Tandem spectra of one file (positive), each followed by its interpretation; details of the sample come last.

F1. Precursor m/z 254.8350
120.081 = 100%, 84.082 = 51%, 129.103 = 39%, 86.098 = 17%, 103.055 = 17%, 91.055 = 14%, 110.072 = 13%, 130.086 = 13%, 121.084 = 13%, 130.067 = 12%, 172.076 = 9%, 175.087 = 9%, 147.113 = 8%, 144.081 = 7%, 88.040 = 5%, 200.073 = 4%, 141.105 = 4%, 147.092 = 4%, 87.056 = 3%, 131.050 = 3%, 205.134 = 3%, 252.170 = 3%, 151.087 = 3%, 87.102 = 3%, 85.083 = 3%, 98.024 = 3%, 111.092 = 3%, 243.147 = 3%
Unassigned. It comes off at 2.9 min.

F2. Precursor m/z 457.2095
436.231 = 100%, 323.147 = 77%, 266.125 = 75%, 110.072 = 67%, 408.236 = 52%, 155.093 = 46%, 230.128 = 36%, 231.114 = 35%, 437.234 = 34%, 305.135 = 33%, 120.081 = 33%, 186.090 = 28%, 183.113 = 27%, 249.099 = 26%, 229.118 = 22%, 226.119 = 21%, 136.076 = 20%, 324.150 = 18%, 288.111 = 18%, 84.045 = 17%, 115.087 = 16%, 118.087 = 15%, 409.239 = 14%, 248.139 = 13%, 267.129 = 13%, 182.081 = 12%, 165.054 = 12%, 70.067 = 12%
By mass alone: 118.087 C5H12NO2+, 115.087 C5H11N2O+, 84.045 C4H6NO+, 70.067 C4H8N+. It comes off at 2.8 min.

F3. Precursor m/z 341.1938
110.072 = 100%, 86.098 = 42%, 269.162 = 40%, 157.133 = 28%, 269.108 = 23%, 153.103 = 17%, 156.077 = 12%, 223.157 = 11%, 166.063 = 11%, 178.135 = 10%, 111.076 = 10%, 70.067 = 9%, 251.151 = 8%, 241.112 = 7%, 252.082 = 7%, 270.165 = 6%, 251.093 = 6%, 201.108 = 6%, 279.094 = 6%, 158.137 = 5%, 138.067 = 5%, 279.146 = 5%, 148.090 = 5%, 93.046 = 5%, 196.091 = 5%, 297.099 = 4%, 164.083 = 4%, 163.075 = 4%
By mass alone: 86.098 C5H12N+, 70.067 C4H8N+. It comes off at 3.3 min.

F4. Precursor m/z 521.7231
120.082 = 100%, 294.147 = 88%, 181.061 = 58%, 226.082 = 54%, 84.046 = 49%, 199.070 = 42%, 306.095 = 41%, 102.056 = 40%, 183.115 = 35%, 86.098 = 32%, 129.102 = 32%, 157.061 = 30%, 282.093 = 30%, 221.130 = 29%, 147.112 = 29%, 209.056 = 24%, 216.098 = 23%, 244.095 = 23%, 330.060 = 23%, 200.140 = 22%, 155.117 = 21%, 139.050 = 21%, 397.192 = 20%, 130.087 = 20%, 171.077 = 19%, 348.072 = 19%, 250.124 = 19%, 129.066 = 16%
By mass alone: 102.056 C4H8NO2+, 86.098 C5H12N+, 84.046 C4H6NO+. It comes off at 3.1 min.

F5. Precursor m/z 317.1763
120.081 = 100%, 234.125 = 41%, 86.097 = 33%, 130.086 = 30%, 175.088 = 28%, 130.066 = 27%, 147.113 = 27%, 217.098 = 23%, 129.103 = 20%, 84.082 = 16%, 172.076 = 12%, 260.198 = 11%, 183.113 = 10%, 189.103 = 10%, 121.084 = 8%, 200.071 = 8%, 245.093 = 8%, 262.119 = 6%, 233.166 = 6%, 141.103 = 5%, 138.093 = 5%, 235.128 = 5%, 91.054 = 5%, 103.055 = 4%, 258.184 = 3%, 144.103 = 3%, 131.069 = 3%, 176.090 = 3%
By mass alone: 138.093 C8H12NO+, 86.097 C5H12N+, 84.082 C5H10N+. It comes off at 3.2 min.

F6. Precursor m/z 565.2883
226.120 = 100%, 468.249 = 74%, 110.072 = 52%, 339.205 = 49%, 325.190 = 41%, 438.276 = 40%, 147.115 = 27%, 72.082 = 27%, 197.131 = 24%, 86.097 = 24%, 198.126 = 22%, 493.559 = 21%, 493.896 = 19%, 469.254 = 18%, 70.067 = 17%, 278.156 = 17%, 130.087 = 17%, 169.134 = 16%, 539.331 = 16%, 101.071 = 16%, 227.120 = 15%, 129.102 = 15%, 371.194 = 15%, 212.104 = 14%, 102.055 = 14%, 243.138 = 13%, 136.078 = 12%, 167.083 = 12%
By mass alone: 102.055 C4H8NO2+, 101.071 C4H9N2O+, 86.097 C5H12N+, 72.082 C4H10N+. It comes off at 3.5 min.

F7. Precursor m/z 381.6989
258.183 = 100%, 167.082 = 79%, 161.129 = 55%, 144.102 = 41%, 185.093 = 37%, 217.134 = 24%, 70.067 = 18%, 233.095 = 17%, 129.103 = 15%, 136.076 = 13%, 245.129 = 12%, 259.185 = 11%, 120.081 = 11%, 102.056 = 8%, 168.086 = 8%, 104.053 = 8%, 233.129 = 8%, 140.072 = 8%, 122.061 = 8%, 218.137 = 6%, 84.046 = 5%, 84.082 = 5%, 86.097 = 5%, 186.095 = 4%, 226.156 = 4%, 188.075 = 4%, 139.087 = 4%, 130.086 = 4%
By mass alone: 140.072 C7H10NO2+, 102.056 C4H8NO2+, 84.082 C5H10N+, 70.067 C4H8N+. It comes off at 3.2 min.

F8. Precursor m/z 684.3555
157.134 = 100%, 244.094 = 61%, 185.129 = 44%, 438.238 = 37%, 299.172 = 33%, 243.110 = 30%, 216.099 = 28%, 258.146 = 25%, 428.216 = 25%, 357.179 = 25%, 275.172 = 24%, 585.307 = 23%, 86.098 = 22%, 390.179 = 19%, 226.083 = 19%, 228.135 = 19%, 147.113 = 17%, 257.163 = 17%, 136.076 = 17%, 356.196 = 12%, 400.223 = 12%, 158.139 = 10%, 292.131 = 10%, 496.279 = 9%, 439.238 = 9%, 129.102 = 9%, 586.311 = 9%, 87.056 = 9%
By mass alone: 87.056 C3H7N2O+, 86.098 C5H12N+. Candidate ion formulas, none certain: C30H50N7O11+ (100% of fragment height). It comes off at 3.3 min.

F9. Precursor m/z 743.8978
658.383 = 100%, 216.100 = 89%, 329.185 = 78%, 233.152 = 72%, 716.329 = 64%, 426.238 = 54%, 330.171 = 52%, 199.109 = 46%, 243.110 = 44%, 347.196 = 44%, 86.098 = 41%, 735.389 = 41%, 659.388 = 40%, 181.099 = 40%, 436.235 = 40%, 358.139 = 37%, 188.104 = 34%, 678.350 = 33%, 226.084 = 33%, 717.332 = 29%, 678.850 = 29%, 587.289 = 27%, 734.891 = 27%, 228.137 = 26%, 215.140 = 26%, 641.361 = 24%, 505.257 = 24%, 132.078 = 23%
By mass alone: 86.098 C5H12N+. It comes off at 3.5 min.

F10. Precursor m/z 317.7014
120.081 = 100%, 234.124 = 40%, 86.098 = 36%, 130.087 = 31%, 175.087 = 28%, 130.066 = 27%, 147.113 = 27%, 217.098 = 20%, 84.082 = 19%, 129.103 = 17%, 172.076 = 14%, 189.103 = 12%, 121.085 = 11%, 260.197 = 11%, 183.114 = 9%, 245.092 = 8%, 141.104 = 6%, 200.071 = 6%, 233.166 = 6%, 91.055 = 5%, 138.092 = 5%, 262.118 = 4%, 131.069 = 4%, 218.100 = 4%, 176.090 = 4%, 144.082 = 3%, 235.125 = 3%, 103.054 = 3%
By mass alone: 86.098 C5H12N+, 84.082 C5H10N+. It comes off at 3.2 min.

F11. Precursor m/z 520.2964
158.093 = 100%, 186.088 = 92%, 312.193 = 76%, 183.150 = 69% C10H19N2O+, 133.061 = 59% C4H9N2O3+, 285.158 = 58%, 211.146 = 52%, 294.183 = 37%, 199.109 = 35%, 181.098 = 33% C9H13N2O2+, 444.248 = 32% C19H34N5O7+, 141.066 = 30% C6H9N2O2+, 171.114 = 30% C8H15N2O2+, 226.119 = 24%, 187.145 = 22% C9H19N2O2+, 86.097 = 21% C5H12N+, 246.148 = 19% C15H20NO2+, 215.140 = 18%, 282.148 = 14% C18H20NO2+, 70.067 = 14% C4H8N+, 268.132 = 12% C17H18NO2+, 187.091 = 12%, 492.284 = 11%, 313.196 = 11%, 510.294 = 11%, 159.094 = 10%, 87.056 = 10% C3H7N2O+, 212.148 = 10%
Tentative composition C22H42N5O9+. This ion alone may not settle the call. Confidence 0.58. It comes off at 3.4 min.

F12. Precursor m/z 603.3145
244.129 = 100% C10H18N3O4+, 603.314 = 25% C29H43N6O8+ (precursor), 197.128 = 23% C10H17N2O2+, 245.133 = 13%, 147.077 = 13% C5H11N2O3+, 407.194 = 11%, 169.133 = 9% C9H17N2O+, 233.129 = 8%, 136.075 = 7% C8H10NO+, 261.125 = 6%, 504.244 = 6% C24H34N5O7+, 360.194 = 4%, 227.105 = 3%, 201.121 = 2%, 126.056 = 2%, 586.283 = 2%, 342.180 = 2%
[M+H]+ of C29H42N6O8; probably CC(C)C(N)C(=O)N1CCCC1C(=O)NC(Cc1ccc(O)cc1)C(=O)N1CCCC1C(=O)NC(CCC(N)=O)C(=O)O or a near isomer. Class: Polypeptides. Confidence 0.78. It comes off at 2.6 min.
Structure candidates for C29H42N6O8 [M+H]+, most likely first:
0.78 CC(C)C(N)C(=O)N1CCCC1C(=O)NC(Cc1ccc(O)cc1)C(=O)N1CCCC1C(=O)NC(CCC(N)=O)C(=O)O
0.22 something else

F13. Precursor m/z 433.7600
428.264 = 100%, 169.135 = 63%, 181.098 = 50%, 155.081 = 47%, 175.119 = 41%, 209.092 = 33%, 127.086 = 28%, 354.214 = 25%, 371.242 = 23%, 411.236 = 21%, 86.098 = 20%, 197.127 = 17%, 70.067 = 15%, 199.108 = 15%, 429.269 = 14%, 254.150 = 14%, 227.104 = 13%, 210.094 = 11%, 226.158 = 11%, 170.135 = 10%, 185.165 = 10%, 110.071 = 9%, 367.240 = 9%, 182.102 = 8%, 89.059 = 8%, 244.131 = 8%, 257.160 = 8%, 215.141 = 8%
By mass alone: 89.059 C4H9O2+, 86.098 C5H12N+. It comes off at 3.0 min.

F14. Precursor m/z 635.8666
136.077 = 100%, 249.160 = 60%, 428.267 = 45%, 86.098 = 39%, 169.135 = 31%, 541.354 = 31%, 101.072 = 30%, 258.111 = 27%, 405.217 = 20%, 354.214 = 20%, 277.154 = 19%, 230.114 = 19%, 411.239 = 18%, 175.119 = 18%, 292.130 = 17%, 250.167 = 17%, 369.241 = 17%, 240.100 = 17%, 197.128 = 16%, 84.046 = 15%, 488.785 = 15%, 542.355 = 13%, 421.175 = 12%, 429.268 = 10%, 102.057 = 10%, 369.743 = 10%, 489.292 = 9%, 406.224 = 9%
By mass alone: 169.135 C9H17N2O+, 101.072 C4H9N2O+. It comes off at 3.4 min.

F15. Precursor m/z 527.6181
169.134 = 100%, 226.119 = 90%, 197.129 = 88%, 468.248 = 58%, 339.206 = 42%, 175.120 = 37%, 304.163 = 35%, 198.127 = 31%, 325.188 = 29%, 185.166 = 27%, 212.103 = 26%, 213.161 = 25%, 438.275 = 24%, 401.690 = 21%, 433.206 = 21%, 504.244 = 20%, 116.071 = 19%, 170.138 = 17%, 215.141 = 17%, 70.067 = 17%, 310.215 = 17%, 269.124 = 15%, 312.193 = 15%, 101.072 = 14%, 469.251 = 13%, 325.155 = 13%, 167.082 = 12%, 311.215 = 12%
By mass alone: 116.071 C5H10NO2+, 101.072 C4H9N2O+. It comes off at 3.4 min.

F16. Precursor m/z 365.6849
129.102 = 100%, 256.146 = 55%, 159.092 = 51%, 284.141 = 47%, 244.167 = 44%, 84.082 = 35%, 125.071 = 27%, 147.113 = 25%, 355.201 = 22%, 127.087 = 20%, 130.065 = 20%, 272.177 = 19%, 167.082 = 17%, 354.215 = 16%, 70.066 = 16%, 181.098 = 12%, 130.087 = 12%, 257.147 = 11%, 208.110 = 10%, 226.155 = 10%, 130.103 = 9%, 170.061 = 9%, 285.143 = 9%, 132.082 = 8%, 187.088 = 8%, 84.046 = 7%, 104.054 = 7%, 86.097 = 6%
By mass alone: 86.097 C5H12N+, 84.082 C5H10N+, 84.046 C4H6NO+, 70.066 C4H8N+. It comes off at 3.0 min.

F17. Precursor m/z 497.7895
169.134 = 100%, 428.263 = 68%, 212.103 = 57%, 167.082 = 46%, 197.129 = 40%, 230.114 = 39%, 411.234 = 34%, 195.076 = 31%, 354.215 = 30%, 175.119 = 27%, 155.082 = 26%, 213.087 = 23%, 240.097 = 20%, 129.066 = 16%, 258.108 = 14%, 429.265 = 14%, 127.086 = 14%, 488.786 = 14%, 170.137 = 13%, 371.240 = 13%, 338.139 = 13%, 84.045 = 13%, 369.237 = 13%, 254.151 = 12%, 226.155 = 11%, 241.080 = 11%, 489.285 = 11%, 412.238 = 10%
By mass alone: 84.045 C4H6NO+. It comes off at 3.0 min.

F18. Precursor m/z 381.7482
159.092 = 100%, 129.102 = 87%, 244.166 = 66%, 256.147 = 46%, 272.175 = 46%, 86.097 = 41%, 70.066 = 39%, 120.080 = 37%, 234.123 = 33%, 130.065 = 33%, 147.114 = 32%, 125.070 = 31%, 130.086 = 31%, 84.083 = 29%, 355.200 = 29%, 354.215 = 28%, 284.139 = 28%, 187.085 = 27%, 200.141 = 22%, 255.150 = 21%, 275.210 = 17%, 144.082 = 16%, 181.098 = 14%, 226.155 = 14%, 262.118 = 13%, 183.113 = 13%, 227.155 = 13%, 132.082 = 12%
By mass alone: 86.097 C5H12N+, 70.066 C4H8N+. It comes off at 2.9 min.

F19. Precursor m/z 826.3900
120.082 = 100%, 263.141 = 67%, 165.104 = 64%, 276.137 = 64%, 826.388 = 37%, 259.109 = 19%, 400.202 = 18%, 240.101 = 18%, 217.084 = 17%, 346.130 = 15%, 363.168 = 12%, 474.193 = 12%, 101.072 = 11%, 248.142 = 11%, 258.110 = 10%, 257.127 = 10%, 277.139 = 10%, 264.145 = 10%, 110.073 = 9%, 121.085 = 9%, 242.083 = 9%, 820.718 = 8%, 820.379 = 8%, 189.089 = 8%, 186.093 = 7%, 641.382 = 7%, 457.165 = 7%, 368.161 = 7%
By mass alone: 101.072 C4H9N2O+. It comes off at 3.5 min.

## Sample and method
Organism or sample type: Mus musculus
Acquired on: impact
Sample: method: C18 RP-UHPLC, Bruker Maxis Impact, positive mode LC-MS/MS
